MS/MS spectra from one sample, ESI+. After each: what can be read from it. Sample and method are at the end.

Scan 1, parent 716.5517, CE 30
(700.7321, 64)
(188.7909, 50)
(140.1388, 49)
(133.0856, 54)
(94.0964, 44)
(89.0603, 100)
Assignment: Ion formula probably C36H78NO12+. Much of the strong signal is not assigned to this ion. It comes off at 6.6 min.

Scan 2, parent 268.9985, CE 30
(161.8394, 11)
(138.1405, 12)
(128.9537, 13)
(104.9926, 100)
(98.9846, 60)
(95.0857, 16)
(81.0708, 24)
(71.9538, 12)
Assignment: Likely salt cluster ion: C6H9O6Na4+. The spectrum may be mixed. It comes off at 6.6 min.

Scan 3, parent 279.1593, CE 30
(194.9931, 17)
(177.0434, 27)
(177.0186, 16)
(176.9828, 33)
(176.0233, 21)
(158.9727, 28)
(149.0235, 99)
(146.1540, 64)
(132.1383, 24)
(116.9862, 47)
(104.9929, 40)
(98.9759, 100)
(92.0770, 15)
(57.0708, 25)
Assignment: Ion formula C16H23O4+; adduct and structure open. Much of the strong signal is not assigned to this ion. It comes off at 6.6 min.

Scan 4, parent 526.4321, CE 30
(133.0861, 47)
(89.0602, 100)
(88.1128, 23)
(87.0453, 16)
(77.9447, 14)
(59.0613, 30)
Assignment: Ion formula C27H60NO8+; adduct and structure open. Likely class: Organooxygen compounds. This scan alone may not settle the call. It comes off at 6.6 min.
Peak formulas, by exact mass: 87.0453 C4H7O2+

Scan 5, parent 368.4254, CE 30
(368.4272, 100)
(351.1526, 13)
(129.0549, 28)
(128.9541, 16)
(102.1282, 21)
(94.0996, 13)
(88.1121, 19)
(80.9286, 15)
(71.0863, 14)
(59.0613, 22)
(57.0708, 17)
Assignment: Ion formula probably C25H54N+. This scan alone may not settle the call. It comes off at 6.6 min.

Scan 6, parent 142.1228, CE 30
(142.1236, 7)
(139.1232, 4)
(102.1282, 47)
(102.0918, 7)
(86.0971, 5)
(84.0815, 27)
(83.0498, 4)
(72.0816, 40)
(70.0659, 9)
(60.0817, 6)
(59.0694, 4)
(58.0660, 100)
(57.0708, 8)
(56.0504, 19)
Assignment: Ion C8H16NO+, likely [M+H]+ of C8H15NO; structure open. The spectrum may be mixed. It comes off at 6.6 min.
Peak formulas, by exact mass: 142.1236 precursor | 102.0918 C5H12NO+ (loss of C3H4) | 86.0971 C5H12N+ (loss of C3H4O) | 84.0815 C5H10N+ (loss of C3H6O) | 83.0498 C5H7O+ (loss of C3H9N) | 72.0816 C4H10N+ (loss of C4H6O) | 70.0659 C4H8N+ (loss of C4H8O) | 60.0817 C3H10N+ (loss of C5H6O) | 58.0660 C3H8N+ (loss of C5H8O) | 57.0708 C4H9+ (loss of C4H7NO) | 56.0504 C3H6N+ (loss of C5H10O)

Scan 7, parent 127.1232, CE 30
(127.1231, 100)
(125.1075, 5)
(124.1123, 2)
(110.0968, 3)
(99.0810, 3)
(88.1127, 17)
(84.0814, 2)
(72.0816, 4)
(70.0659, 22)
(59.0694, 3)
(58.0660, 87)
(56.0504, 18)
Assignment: Ion C7H15N2+, likely [M+H]+ of C7H14N2; structure open. It comes off at 6.7 min.
Peak formulas, by exact mass: 127.1231 precursor | 88.1127 C5H14N+ (loss of C2HN) | 72.0816 C4H10N+ (loss of C3H5N) | 70.0659 C4H8N+ (loss of C3H7N) | 58.0660 C3H8N+ (loss of C4H7N) | 56.0504 C3H6N+ (loss of C4H9N)

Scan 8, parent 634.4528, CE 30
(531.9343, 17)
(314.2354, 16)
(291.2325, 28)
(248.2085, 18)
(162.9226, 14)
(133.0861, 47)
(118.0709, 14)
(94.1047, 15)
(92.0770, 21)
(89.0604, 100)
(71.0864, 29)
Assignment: [M+NH4]+ of C33H60O10; best candidate, uncertain: Nonoxynol-9, CCCCCCCCCc1ccc(OCCOCCOCCOCCOCCOCCOCCOCCOCCO)cc1. Likely class: Phenol ethers. It comes off at 6.7 min.
Structure candidates for C33H60O10 [M+NH4]+, most likely first: Nonoxynol-9, CCCCCCCCCc1ccc(OCCOCCOCCOCCOCCOCCOCCOCCOCCO)cc1, p=66% | none of these, p=34%
Peak formulas, by exact mass: 291.2325 C19H31O2+ | 133.0861 C6H13O3+ | 89.0604 C4H9O2+ | 71.0864 C5H11+

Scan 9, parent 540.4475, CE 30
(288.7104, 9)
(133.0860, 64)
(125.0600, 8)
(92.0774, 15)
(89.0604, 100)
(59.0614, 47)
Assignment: Ion C28H62NO8+, likely [M+NH4]+ of C28H58O8; structure open. Likely class: Organooxygen compounds. It comes off at 6.7 min.
Structure candidates for C28H58O8 [M+NH4]+, most likely first: CCCCCCCCCCCCCCOCCOCCOCCOCCOCCOCCOCCO, p=34% | none of these, p=66%
Peak formulas, by exact mass: 125.0600 C7H9O2+

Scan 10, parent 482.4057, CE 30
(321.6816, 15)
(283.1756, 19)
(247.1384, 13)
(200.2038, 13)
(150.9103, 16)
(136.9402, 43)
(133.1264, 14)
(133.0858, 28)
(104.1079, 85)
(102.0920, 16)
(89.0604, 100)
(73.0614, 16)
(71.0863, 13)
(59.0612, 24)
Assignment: Ion formula probably C25H56NO7+. This spectrum alone may not be enough to confirm it. It comes off at 6.7 min.
Peak formulas, by exact mass: 283.1756 C12H27O7+ | 71.0863 C5H11+

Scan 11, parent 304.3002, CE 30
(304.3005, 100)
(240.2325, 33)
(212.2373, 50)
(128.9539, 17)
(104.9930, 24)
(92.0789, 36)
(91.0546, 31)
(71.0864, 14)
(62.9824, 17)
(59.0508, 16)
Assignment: [M]+ of C21H38N; a weak lead is Benzododecinium, CCCCCCCCCCCC[N+](C)(C)Cc1ccccc1 or something close to it. It comes off at 6.7 min.

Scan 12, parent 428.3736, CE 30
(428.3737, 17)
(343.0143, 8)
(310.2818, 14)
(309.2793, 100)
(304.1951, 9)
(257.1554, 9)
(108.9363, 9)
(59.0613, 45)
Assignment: Ion formula probably C25H50NO4+. It comes off at 6.7 min.
Structure candidates for C25H50NO4 [M]+, most likely first: CCCCCCCCC=CCCCCCCCC(=O)OCC[N+](C)(CCO)CCO, p=14% | CCCCCCCCC=CCCCCCCCC(=O)OCC[N+](C)(C)CC(O)CO, p=5% | none of these, p=81%
Peak formulas, by exact mass: 428.3737 precursor | 309.2793 C20H37O2+

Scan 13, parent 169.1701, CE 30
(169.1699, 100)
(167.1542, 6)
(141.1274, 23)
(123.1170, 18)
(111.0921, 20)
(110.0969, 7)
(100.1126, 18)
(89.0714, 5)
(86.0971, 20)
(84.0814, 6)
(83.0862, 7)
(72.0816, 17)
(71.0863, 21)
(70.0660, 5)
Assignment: Ion formula probably C10H21N2+. It comes off at 6.7 min.
Peak formulas, by exact mass: 169.1699 precursor | 123.1170 C9H15+ (loss of CH6N2) | 111.0921 C6H11N2+ (loss of C4H10) | 110.0969 C7H12N+ (loss of C3H9N) | 100.1126 C6H14N+ (loss of C4H7N) | 86.0971 C5H12N+ (loss of C5H9N) | 84.0814 C5H10N+ (loss of C5H11N) | 83.0862 C6H11+ (loss of C4H10N2) | 72.0816 C4H10N+ (loss of C6H11N) | 71.0863 C5H11+ (loss of C5H10N2) | 70.0660 C4H8N+ (loss of C6H13N)

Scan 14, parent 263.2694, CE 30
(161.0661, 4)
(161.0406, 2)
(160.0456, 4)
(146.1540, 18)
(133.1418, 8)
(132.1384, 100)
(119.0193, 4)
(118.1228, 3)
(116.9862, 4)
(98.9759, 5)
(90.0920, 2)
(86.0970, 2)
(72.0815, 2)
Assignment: Ion C14H35N2O2+, likely [2M+H]+ of C7H17NO; structure open. This ion alone may not settle the call. It comes off at 6.7 min.
Peak formulas, by exact mass: 146.1540 C8H20NO+ | 132.1384 C7H18NO+

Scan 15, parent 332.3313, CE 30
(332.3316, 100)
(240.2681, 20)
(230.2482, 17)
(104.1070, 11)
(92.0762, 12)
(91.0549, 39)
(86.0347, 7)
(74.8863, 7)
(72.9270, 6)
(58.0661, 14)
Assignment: [M]+ of C23H42N; probably Benzyl-dimethyl-tetradecylammonium, CCCCCCCCCCCCCC[N+](C)(C)Cc1ccccc1 or a near isomer. It comes off at 6.7 min.

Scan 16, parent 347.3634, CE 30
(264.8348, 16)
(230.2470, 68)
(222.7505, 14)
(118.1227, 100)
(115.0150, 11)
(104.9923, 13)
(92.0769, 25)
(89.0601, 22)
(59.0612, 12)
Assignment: Small ions: 118.1227 C6H16NO+, 89.0601 C4H9O2+, 59.0612 C2H7N2+. Often a marker: 89.0601 (polyethylene glycol unit); isomers are possible. It comes off at 6.7 min.

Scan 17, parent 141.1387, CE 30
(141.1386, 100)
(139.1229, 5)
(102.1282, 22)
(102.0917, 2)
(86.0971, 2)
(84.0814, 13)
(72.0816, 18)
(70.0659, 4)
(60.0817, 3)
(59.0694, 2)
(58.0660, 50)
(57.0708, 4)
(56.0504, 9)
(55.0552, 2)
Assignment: Ion C8H17N2+, likely [M+H]+ of C8H16N2; structure open. It comes off at 6.7 min.
Peak formulas, by exact mass: 141.1386 precursor | 102.1282 C6H16N+ (loss of C2HN) | 86.0971 C5H12N+ (loss of C3H5N) | 84.0814 C5H10N+ (loss of C3H7N) | 72.0816 C4H10N+ (loss of C4H7N) | 70.0659 C4H8N+ (loss of C4H9N) | 60.0817 C3H10N+ (loss of C5H7N) | 58.0660 C3H8N+ (loss of C5H9N) | 57.0708 C4H9+ (loss of C4H8N2) | 56.0504 C3H6N+ (loss of C5H11N)

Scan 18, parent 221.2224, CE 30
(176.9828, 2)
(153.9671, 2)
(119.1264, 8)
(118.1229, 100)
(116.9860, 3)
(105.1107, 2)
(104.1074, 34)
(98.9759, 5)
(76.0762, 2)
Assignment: Small ions: 118.1229 C6H16NO+, 104.1074 C5H14NO+. Often a marker: 104.1074 (choline); isomers are possible. It comes off at 6.7 min.

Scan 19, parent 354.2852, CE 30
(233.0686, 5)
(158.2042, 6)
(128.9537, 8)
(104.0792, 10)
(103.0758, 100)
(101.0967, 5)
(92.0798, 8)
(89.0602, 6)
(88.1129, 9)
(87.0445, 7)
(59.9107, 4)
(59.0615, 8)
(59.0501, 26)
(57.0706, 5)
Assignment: Ion C17H40NO6+, likely [M+NH4]+ of C17H36O6; structure open. Likely class: Organooxygen compounds. This scan alone may not settle the call. It comes off at 6.7 min.
Structure candidates for C17H36O6 [M+NH4]+, most likely first: CCCCOCCOCCOCOCCOCCOCCCC, p=38% | none of these, p=62%
Peak formulas, by exact mass: 103.0758 C5H11O2+ | 101.0967 C6H13O+ | 89.0602 C4H9O2+ | 87.0445 C4H7O2+ | 59.0501 C3H7O+ | 57.0706 C4H9+

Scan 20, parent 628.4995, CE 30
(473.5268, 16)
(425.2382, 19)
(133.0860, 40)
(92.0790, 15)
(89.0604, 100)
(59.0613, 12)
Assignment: Ion C32H70NO10+, likely [M+NH4]+ of C32H66O10; structure open. It comes off at 6.7 min.
Structure candidates for C32H66O10 [M+NH4]+, most likely first: CCCCCCCCCCCCCCOCCOCCOCCOCCOCCOCCOCCOCCOCCO, p=42% | CCCCCCCCOCCOCCOCCOCCOCCOCCOCCOCCOCCOCCCCCC, p=5% | CCCCCCCOCCOCCOCCOCCOCCOCCOCCOCCOCCOCCCCCCC, p=4% | none of these, p=49%
Peak formulas, by exact mass: 133.0860 C6H13O3+ | 89.0604 C4H9O2+

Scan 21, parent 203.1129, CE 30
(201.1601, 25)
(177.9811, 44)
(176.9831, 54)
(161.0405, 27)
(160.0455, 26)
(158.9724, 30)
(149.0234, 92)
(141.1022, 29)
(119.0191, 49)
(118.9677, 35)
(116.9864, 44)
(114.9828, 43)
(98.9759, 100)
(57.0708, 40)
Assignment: Unassigned. The spectrum may be mixed. It comes off at 6.8 min.

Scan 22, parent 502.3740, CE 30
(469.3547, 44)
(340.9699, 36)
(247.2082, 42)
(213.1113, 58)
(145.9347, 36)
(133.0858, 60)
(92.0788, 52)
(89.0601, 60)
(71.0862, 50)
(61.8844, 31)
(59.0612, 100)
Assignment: Ion formula probably C27H52NO7+. Much of the strong signal is not assigned to this ion. It comes off at 6.8 min.

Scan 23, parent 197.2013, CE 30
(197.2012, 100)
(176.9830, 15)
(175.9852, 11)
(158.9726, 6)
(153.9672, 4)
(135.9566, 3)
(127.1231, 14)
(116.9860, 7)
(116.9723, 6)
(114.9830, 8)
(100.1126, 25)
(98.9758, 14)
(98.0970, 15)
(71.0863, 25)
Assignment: Ion formula probably C12H25N2+. This spectrum alone may not be enough to confirm it. It comes off at 6.8 min.
Peak formulas, by exact mass: 197.2012 precursor | 127.1231 C7H15N2+ (loss of C5H10) | 100.1126 C6H14N+ (loss of C6H11N) | 98.0970 C6H12N+ (loss of C6H13N) | 71.0863 C5H11+

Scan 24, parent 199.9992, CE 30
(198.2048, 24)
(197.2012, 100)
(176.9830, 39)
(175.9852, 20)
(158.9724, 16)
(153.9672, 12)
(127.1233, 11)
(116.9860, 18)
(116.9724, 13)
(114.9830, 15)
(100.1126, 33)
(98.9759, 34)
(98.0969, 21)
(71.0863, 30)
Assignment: No annotation. The spectrum may be mixed. It comes off at 6.8 min.

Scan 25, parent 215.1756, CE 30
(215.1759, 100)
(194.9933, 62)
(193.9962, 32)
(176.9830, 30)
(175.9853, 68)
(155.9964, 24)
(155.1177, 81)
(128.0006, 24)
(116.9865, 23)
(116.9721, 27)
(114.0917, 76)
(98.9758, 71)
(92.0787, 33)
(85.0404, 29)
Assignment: Ion formula probably C11H23N2O2+. This spectrum alone may not be enough to confirm it. Much of the strong signal is not assigned to this ion. It comes off at 6.8 min.

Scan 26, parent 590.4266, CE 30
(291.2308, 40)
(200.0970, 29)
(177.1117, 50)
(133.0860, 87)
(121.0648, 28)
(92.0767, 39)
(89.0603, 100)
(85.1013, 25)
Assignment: [M+NH4]+ of C31H56O9; a weak lead is CCCCCCCCCc1ccc(OCCOCCOCCOCCOCCOCCOCCOCCO)cc1 or something close to it. Likely class: Phenol ethers. It comes off at 6.8 min.
Structure candidates for C31H56O9 [M+NH4]+, most likely first: CCCCCCCCCc1ccc(OCCOCCOCCOCCOCCOCCOCCOCCO)cc1, p=48% | none of these, p=52%
Peak formulas, by exact mass: 121.0648 C8H9O+ | 85.1013 C6H13+

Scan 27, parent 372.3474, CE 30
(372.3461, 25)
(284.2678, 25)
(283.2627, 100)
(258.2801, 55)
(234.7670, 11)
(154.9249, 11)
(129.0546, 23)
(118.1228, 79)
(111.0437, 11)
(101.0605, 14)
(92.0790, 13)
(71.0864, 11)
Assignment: Ion formula probably C22H46NO3+. This spectrum alone may not be enough to confirm it. It comes off at 6.8 min.
Structure candidates for C22H45NO3 [M+H]+, most likely first: N,N-bis(2-hydroxyethyl)octadec-9-en-1-amine oxide, CCCCCCCCC=CCCCCCCCC[N+]([O-])(CCO)CCO, p=33% | none of these, p=67%
Peak formulas, by exact mass: 372.3461 precursor | 258.2801 C16H36NO+ | 129.0546 C6H9O3+ | 118.1228 C6H16NO+ | 111.0437 C6H7O2+ | 101.0605 C5H9O2+ | 71.0864 C5H11+

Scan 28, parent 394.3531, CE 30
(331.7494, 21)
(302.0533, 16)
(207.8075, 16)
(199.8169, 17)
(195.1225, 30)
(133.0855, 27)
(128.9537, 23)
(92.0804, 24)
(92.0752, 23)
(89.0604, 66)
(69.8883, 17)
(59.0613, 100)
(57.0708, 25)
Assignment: Ion formula C21H48NO5+; adduct and structure open. This scan alone may not settle the call. Much of the strong signal is not assigned to this ion. It comes off at 6.8 min.

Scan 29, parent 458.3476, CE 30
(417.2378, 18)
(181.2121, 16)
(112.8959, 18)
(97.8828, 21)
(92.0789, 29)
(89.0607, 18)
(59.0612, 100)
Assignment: Ion formula probably C25H48NO6+. This scan alone may not settle the call. Much of the strong signal is not assigned to this ion. It comes off at 6.8 min.

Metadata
Organism or sample type: Homo sapiens
MS platform: Thermo Q Exactive Orbitrap
Genotype: IFITM3 overexpression
Strain: THP1
Material: cultured cells
This injection: chromatography: Reversed phase; ACQUITY UPLC HSS T3 (150 x 2.1mm,1.8um); group: THP1 Oe-IFITM3
Dataset: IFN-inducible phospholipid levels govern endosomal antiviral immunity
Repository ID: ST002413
